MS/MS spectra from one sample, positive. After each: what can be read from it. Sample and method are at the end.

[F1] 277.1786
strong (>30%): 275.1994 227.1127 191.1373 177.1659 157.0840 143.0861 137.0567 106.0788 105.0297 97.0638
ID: Low-mass fragments fit 143.0861 C11H11+. Retention 4.6 min.

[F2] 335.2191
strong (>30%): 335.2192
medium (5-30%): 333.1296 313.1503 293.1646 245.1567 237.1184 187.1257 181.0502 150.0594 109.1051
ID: Best ion formula, uncertain: C18H32NaO4+. This spectrum alone may not be enough to confirm it. Retention 4.6 min.

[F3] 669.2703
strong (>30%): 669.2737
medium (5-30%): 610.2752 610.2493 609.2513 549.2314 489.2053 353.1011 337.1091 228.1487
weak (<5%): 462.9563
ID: Neutral losses: C2H4O2 to 609.2513. Retention 4.6 min.

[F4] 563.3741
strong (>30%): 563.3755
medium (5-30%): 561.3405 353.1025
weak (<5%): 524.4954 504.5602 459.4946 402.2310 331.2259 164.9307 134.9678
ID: Not annotated. Retention 4.6 min.

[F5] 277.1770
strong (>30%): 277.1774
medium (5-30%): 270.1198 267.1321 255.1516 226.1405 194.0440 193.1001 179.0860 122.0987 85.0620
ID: Best ion formula, uncertain: C15H26NaO3+. Retention 4.7 min.

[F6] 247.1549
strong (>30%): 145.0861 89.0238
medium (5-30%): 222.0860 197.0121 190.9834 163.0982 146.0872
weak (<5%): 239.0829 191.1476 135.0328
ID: Tentatively dibutyl (s)-malate, CCCCOC(=O)CC(O)C(=O)OCCCC (C12H22O5, [M+H]+). This scan alone may not settle the call. (p = 0.69). Retention 4.7 min.
Structure candidates for C12H22O5 [M+H]+, most likely first: dibutyl (s)-malate, CCCCOC(=O)CC(O)C(=O)OCCCC (0.69) | none of these (0.31)

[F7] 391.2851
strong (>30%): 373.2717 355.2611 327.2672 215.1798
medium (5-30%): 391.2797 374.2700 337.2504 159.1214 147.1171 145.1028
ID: Ion formula C24H39O4+; adduct and structure open. This scan alone may not settle the call. Retention 4.7 min.

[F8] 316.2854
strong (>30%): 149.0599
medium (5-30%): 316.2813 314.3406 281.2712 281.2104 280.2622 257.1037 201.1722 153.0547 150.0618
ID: Best ion formula, uncertain: C18H38NO3+. Retention 4.7 min.

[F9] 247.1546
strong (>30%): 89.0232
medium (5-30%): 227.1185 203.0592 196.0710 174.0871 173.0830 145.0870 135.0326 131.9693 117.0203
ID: Best ion formula, uncertain: C12H23O5+. (p = 0.61). Retention 4.8 min.
Structure candidates for C12H22O5 [M+H]+, most likely first: butyl 2-(2-butoxy-2-oxoethoxy)acetate, CCCCOC(=O)COCC(=O)OCCCC (0.19) | dibutyl (s)-malate, CCCCOC(=O)CC(O)C(=O)OCCCC (0.10) | none of these (0.71)

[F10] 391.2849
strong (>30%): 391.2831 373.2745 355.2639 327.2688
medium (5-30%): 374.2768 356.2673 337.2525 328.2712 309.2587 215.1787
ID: Neutral losses: H2O to 373.2745, 2 H2O to 355.2639, CH2O2 + H2O to 327.2688. Tentatively 12-Ketolithocholic acid, CC(CCC(=O)O)C1CCC2C3CCC4CC(O)CCC4(C)C3CC(=O)C12C (C24H38O4, [M+H]+). Class: Steroids and steroid derivatives. (p = 0.59). Retention 4.8 min.
Structure candidates for C24H38O4 [M+H]+, most likely first: 12-Ketolithocholic acid, CC(CCC(=O)O)C1CCC2C3CCC4CC(O)CCC4(C)C3CC(=O)C12C (0.59) | CC(CCC(=O)O)C1CCC2C3CCC4CCCCC4(C)C3C(=O)C(O)C12C (0.07) | 3beta-Hydroxy-11-oxo-5beta-cholan-24-oic Acid, CC(CCC(=O)O)C1CCC2C3CCC4CC(O)CCC4(C)C3C(=O)CC12C (0.04) | 3a,7k-chenodeoxy-cholic-acid, CC(CCC(=O)O)C1CCC2C3C(=O)CC4CC(O)CCC4(C)C3CCC12C (0.04) | 7beta-Hydroxy-12-oxo-5beta-cholan-24-oic Acid, CC(CCC(=O)O)C1CCC2C3C(O)CC4CCCCC4(C)C3CC(=O)C12C (0.04) | none of these (0.22)

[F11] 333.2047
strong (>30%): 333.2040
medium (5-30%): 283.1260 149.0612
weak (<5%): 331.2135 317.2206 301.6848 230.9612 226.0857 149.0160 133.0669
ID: Unassigned. Retention 4.8 min.

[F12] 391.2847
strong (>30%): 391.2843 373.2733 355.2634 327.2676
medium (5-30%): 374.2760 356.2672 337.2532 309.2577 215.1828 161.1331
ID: Neutral losses: 2 H2O to 355.2634, 3 H2O to 337.2532. Tentatively 12-Ketolithocholic acid, CC(CCC(=O)O)C1CCC2C3CCC4CC(O)CCC4(C)C3CC(=O)C12C (C24H38O4, [M+H]+). Class: Steroids and steroid derivatives. (p = 0.59). Retention 4.8 min.
Structure candidates for C24H38O4 [M+H]+, most likely first: 12-Ketolithocholic acid, CC(CCC(=O)O)C1CCC2C3CCC4CC(O)CCC4(C)C3CC(=O)C12C (0.59) | CC(CCC(=O)O)C1CCC2C3CCC4CCCCC4(C)C3C(=O)C(O)C12C (0.07) | 3beta-Hydroxy-11-oxo-5beta-cholan-24-oic Acid, CC(CCC(=O)O)C1CCC2C3CCC4CC(O)CCC4(C)C3C(=O)CC12C (0.04) | 3a,7k-chenodeoxy-cholic-acid, CC(CCC(=O)O)C1CCC2C3C(=O)CC4CC(O)CCC4(C)C3CCC12C (0.04) | 7beta-Hydroxy-12-oxo-5beta-cholan-24-oic Acid, CC(CCC(=O)O)C1CCC2C3C(O)CC4CCCCC4(C)C3CC(=O)C12C (0.04) | none of these (0.22)

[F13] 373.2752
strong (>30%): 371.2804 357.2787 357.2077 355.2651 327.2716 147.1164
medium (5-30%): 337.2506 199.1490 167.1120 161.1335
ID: Neutral losses: H2O to 355.2651, CH2O2 to 327.2716. Low-mass fragments fit 161.1335 C12H17+. Retention 4.8 min.

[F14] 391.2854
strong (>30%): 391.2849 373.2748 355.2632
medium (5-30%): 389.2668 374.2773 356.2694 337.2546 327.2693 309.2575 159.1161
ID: Neutral losses: H2O to 373.2748, 3 H2O to 337.2546, CH2O2 + H2O to 327.2693. [M+H-H2O]+ of C24H40O5; a weak lead is cholic acid, CC(CCC(=O)O)C1CCC2C3C(O)CC4CC(O)CCC4(C)C3CC(O)C12C or something close to it. Class: Steroids and steroid derivatives. (p = 0.57). Retention 4.8 min.
Structure candidates, most likely first: 3beta-Hydroxy-11-oxo-5beta-cholan-24-oic Acid, CC(CCC(=O)O)C1CCC2C3CCC4CC(O)CCC4(C)C3C(=O)CC12C as [M+H]+ (0.06) | cholic acid, CC(CCC(=O)O)C1CCC2C3C(O)CC4CC(O)CCC4(C)C3CC(O)C12C as [M+H-H2O]+ (0.04) | 3a,7k-chenodeoxy-cholic-acid, CC(CCC(=O)O)C1CCC2C3C(=O)CC4CC(O)CCC4(C)C3CCC12C as [M+H]+ (0.04) | none of these (0.86)

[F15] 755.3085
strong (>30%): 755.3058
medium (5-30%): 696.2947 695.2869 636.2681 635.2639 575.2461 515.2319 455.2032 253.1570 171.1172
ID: Neutral losses: C2H4O2 to 695.2869, C6H12O6 to 575.2461. Low-mass fragments fit 171.1172 C13H15+. Formula candidates: C31H51N2O19+, score 0.20. Retention 4.8 min.

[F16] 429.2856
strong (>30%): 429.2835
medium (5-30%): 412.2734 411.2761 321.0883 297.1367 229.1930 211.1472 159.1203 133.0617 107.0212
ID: Neutral losses: H2O to 411.2761. Retention 4.9 min.

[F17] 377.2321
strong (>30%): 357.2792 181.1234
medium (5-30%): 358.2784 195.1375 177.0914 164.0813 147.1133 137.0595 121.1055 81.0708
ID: Best ion formula, uncertain: C22H33O5+. Some main peaks are unassigned, so the spectrum may be mixed. Retention 4.9 min.

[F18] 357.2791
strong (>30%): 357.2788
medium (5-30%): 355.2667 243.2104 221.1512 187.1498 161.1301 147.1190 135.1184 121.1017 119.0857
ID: Ion formula C24H37O2+; adduct and structure open. Retention 4.9 min.

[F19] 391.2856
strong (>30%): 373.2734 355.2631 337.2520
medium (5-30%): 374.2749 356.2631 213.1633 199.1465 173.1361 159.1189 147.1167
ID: Tentatively 12-Ketolithocholic acid, CC(CCC(=O)O)C1CCC2C3CCC4CC(O)CCC4(C)C3CC(=O)C12C (C24H38O4, [M+H]+). Class: Steroids and steroid derivatives. This scan alone may not settle the call. (p = 0.56). Retention 4.9 min.
Structure candidates for C24H38O4 [M+H]+, most likely first: 12-Ketolithocholic acid, CC(CCC(=O)O)C1CCC2C3CCC4CC(O)CCC4(C)C3CC(=O)C12C (0.56) | CC(CCC(=O)O)C1CCC2C3CCC4CCCCC4(C)C3C(=O)C(O)C12C (0.06) | 3beta-Hydroxy-11-oxo-5beta-cholan-24-oic Acid, CC(CCC(=O)O)C1CCC2C3CCC4CC(O)CCC4(C)C3C(=O)CC12C (0.04) | 3a,7k-chenodeoxy-cholic-acid, CC(CCC(=O)O)C1CCC2C3C(=O)CC4CC(O)CCC4(C)C3CCC12C (0.03) | 7beta-Hydroxy-12-oxo-5beta-cholan-24-oic Acid, CC(CCC(=O)O)C1CCC2C3C(O)CC4CCCCC4(C)C3CC(=O)C12C (0.03) | none of these (0.28)

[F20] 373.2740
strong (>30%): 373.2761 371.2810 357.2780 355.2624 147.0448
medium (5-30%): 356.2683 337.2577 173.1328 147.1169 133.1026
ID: Ion formula C24H37O3+; adduct and structure open. Retention 4.9 min.

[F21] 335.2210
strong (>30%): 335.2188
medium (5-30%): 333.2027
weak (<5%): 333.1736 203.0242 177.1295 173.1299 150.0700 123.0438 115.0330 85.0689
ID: No confident match or formula. Retention 4.9 min.

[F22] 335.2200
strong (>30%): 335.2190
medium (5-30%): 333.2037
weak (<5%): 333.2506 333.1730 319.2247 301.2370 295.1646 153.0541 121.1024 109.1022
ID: Best ion formula, uncertain: C18H32NaO4+. Retention 4.9 min.

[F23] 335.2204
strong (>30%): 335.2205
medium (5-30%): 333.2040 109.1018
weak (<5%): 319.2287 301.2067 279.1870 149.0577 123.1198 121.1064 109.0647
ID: Low-mass fragments fit 109.1018 C8H13+. Retention 4.9 min.

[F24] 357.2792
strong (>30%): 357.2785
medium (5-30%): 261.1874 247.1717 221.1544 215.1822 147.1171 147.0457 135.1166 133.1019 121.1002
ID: Ion formula C24H37O2+; adduct and structure open. Retention 4.9 min.

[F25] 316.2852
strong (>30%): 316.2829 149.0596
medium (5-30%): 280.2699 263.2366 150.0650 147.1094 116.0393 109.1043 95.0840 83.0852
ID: Low-mass fragments fit 83.0852 C6H11+. Retention 4.9 min.

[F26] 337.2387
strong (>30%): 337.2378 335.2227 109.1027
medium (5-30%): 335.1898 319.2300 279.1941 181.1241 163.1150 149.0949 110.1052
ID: Neutral losses: H2O to 319.2300. Best ion formula, uncertain: C20H33O4+. Retention 5.0 min.

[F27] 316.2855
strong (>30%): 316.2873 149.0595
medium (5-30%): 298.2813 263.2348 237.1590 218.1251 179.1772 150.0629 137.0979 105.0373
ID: Best ion formula, uncertain: C18H38NO3+. Retention 5.0 min.

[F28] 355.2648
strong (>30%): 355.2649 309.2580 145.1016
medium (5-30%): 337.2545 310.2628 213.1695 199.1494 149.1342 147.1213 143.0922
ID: Neutral losses: H2O to 337.2545. Ion formula C24H35O2+; adduct and structure open. This scan alone may not settle the call. (p = 0.94). Retention 5.0 min.

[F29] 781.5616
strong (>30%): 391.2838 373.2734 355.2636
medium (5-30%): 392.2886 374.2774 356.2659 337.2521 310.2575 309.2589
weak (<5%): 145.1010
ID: Best ion formula, uncertain: C48H77O8+. This ion alone may not settle the call. Retention 5.0 min.

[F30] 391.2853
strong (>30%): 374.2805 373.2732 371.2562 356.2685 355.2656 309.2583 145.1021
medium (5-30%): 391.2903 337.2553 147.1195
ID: Neutral losses: 2 H2O to 355.2656, 3 H2O to 337.2553. Tentatively 12-Ketolithocholic acid, CC(CCC(=O)O)C1CCC2C3CCC4CC(O)CCC4(C)C3CC(=O)C12C (C24H38O4, [M+H]+). Class: Steroids and steroid derivatives. (p = 0.57). Retention 5.0 min.
Structure candidates for C24H38O4 [M+H]+, most likely first: 12-Ketolithocholic acid, CC(CCC(=O)O)C1CCC2C3CCC4CC(O)CCC4(C)C3CC(=O)C12C (0.57) | CC(CCC(=O)O)C1CCC2C3CCC4CCCCC4(C)C3C(=O)C(O)C12C (0.07) | 3beta-Hydroxy-11-oxo-5beta-cholan-24-oic Acid, CC(CCC(=O)O)C1CCC2C3CCC4CC(O)CCC4(C)C3C(=O)CC12C (0.04) | 3a,7k-chenodeoxy-cholic-acid, CC(CCC(=O)O)C1CCC2C3C(=O)CC4CC(O)CCC4(C)C3CCC12C (0.04) | 7beta-Hydroxy-12-oxo-5beta-cholan-24-oic Acid, CC(CCC(=O)O)C1CCC2C3C(O)CC4CCCCC4(C)C3CC(=O)C12C (0.04) | none of these (0.24)

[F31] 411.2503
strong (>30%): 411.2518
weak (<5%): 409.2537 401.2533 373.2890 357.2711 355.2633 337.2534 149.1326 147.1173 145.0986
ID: Ion formula C24H36NaO4+; adduct and structure open. This ion alone may not settle the call. Retention 5.0 min.

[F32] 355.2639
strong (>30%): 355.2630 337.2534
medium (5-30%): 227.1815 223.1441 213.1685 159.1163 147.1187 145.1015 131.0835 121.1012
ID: Neutral losses: H2O to 337.2534. Ion formula C24H35O2+; adduct and structure open. Possibly formed in the source. Retention 5.1 min.

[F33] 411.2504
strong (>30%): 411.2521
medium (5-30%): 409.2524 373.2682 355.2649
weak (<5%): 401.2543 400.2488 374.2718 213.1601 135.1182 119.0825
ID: Best ion formula, uncertain: C24H36NaO4+. Retention 5.1 min.

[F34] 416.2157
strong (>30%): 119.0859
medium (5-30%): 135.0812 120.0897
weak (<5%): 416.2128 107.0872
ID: Low-mass fragments fit 135.0812 C9H11O+, 119.0859 C9H11+. Retention 5.1 min.

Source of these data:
MS platform: maXis
Run type: blank
Title: Danone fermentation study
Tags: fecal, fermentation, fermented foods
